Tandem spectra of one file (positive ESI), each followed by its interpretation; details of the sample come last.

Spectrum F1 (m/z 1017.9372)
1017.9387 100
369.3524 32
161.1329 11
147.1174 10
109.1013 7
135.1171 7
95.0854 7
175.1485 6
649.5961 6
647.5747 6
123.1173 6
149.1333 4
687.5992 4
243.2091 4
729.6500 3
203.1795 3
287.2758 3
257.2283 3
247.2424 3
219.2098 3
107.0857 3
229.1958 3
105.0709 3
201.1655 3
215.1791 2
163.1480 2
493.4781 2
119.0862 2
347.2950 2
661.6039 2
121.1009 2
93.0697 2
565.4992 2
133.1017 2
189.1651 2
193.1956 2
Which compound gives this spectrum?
Low-mass fragments fit 163.1480 C12H19+, 161.1329 C12H17+, 149.1333 C11H17+, 147.1174 C11H15+, 135.1171 C10H15+, 133.1017 C10H13+, 123.1173 C9H15+, 121.1009 C9H13+, 119.0862 C9H11+, 109.1013 C8H13+, 107.0857 C8H11+, 95.0854 C7H11+, 93.0697 C7H9+. Retention time: 28.6 min.

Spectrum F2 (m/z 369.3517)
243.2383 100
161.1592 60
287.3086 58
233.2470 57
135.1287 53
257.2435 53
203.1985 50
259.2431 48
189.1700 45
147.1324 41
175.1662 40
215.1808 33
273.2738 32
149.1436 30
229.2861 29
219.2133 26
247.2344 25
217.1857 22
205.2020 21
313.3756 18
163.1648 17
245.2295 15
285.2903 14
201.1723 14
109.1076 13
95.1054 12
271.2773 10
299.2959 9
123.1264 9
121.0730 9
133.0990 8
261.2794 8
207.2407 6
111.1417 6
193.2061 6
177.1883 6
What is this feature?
Ion formula probably C27H45+. This scan alone may not settle the call. Much of the strong signal is not assigned to this ion. Retention time: 28.7 min.

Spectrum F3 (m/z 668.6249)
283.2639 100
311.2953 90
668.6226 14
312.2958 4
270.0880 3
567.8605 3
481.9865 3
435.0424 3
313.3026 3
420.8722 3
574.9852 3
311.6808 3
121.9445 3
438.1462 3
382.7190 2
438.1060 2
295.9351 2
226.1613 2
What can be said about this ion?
Ion formula probably C45H80NO2+. What was isolated is the M+2 isotope of that ion. Retention time: 28.7 min.

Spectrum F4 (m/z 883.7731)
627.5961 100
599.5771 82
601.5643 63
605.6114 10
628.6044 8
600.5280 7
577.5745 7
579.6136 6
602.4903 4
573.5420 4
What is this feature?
Ion C55H104NaO6+, likely [M+Na]+ of C55H104O6; structure open. Class: Glycerolipids. This scan alone may not settle the call. Retention time: 28.8 min.
Peak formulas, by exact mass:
  627.5961 = C39H79O5+

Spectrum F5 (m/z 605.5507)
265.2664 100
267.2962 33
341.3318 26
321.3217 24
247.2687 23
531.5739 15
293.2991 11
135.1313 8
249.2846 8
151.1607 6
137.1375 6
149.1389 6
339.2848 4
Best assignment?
The ion is C39H73O4+. This scan alone may not settle the call. Retention time: 28.8 min.

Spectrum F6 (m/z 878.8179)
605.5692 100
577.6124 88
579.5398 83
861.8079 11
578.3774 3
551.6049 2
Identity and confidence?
The ion is C55H108NO6+. This scan alone may not settle the call. Retention time: 28.9 min.

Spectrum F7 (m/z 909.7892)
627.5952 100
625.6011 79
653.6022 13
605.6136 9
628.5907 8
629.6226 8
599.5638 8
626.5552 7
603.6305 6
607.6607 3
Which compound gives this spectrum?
Ion C57H106NaO6+, likely [M+Na]+ of C57H106O6; structure open. Class: Glycerolipids. This scan alone may not settle the call. Retention time: 28.9 min.
Peak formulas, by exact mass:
  627.5952 = C39H79O5+
  599.5638 = C37H75O5+

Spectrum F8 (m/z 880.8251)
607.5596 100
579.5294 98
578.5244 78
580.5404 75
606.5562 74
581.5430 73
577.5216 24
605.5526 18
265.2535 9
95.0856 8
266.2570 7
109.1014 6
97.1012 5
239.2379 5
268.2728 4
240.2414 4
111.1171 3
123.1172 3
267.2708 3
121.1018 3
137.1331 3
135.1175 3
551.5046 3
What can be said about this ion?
The ion is C55H108NO6+. What was isolated is the M+2 isotope of that ion. Retention time: 28.9 min.

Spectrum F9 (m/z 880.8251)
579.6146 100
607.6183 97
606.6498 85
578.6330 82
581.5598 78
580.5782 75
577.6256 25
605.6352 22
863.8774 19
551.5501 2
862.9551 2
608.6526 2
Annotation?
The ion is C55H108NO6+. What was isolated is the M+2 isotope of that ion. Retention time: 28.9 min.

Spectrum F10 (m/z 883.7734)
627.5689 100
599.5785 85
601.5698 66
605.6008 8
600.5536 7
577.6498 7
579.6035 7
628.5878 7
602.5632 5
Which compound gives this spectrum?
Ion C55H104NaO6+, likely [M+Na]+ of C55H104O6; structure open. Class: Glycerolipids. This scan alone may not settle the call. Retention time: 28.9 min.
Peak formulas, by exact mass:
  627.5689 = C40H76NaO3+
  599.5785 = C41H75O2+

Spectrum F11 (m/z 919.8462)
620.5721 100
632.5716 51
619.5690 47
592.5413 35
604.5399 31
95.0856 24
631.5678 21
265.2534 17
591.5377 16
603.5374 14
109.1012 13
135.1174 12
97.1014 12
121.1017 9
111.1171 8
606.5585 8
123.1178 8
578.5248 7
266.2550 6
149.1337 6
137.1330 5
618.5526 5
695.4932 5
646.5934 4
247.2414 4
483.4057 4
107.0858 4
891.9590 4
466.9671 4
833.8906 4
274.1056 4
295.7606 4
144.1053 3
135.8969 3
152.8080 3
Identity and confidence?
Ion formula probably C57H111N2O6+. Another ion of the same compound would help confirm this. Retention time: 28.9 min.
Peak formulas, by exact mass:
  631.5678 = C41H75O4+
  619.5690 = C40H75O4+
  603.5374 = C39H71O4+
  591.5377 = C38H71O4+
  483.4057 = C29H55O5+
  265.2534 = C18H33O+
  149.1337 = C11H17+
  137.1330 = C10H17+
  135.1174 = C10H15+
  123.1178 = C9H15+
  121.1017 = C9H13+
  111.1171 = C8H15+
  109.1012 = C8H13+
  107.0858 = C8H11+
  97.1014 = C7H13+
  95.0856 = C7H11+

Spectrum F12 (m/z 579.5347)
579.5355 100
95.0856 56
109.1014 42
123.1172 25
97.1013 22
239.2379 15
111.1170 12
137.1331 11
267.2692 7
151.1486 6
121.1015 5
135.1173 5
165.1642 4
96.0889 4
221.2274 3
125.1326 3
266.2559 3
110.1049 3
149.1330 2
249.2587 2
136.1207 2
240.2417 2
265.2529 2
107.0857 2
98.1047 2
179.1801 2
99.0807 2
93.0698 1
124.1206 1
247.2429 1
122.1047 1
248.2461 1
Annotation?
Ion formula probably C37H71O4+. Retention time: 28.9 min.
Peak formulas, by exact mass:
  579.5355 = C37H71O4+ precursor
  267.2692 = C18H35O+
  249.2587 = C18H33+
  239.2379 = C16H31O+
  221.2274 = C16H29+
  165.1642 = C12H21+
  151.1486 = C11H19+
  149.1330 = C11H17+
  137.1331 = C10H17+
  135.1173 = C10H15+
  125.1326 = C9H17+
  123.1172 = C9H15+
  121.1015 = C9H13+
  111.1170 = C8H15+
  109.1014 = C8H13+
  97.1013 = C7H13+
  95.0856 = C7H11+

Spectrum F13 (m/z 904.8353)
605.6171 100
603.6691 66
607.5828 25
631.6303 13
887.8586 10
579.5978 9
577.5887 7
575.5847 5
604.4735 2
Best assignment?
Ion formula probably C57H110NO6+. This scan alone may not settle the call. Retention time: 29.0 min.

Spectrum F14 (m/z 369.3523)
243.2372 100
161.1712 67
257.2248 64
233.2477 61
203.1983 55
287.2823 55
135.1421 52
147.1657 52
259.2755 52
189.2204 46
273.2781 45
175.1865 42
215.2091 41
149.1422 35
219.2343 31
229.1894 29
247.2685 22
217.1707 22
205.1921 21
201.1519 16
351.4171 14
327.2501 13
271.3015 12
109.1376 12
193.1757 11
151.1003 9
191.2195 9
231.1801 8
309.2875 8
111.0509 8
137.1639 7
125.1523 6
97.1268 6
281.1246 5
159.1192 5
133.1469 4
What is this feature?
Ion formula probably C27H45+. This scan alone may not settle the call. Much of the strong signal is not assigned to this ion. Retention time: 29.0 min.

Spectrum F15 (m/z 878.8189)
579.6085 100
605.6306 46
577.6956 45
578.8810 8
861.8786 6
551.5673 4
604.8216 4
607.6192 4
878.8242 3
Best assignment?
Ion C55H108NO6+, likely [M+NH4]+ of C55H104O6; structure open. Retention time: 29.0 min.
Peak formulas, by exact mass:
  878.8242 = C55H108NO6+ precursor
  579.6085 = C39H79O2+

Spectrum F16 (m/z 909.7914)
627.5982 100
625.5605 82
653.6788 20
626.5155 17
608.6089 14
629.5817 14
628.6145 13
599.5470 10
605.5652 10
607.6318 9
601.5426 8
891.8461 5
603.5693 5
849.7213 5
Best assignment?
The ion is C57H106NaO6+. This scan alone may not settle the call. Retention time: 29.1 min.

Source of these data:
Sample origin: Homo sapiens
Mass spectrometer: LTQ Velos ETD
Clinical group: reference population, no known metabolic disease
Material: blood plasma
Method: LC-MS/MS lipidomics positive mode
Project: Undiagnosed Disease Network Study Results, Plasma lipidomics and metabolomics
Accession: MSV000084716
